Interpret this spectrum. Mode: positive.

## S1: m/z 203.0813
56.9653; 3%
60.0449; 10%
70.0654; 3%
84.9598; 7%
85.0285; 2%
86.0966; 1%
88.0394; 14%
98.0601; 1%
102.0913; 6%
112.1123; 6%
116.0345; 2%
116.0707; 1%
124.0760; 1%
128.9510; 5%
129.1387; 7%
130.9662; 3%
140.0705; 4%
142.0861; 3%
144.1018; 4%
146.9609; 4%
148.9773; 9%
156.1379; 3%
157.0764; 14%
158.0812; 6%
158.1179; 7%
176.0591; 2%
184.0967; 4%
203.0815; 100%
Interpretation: Ion C11H11N2O2+, likely [M+H]+ of C11H10N2O2; structure open. It comes off at 0.5 min.
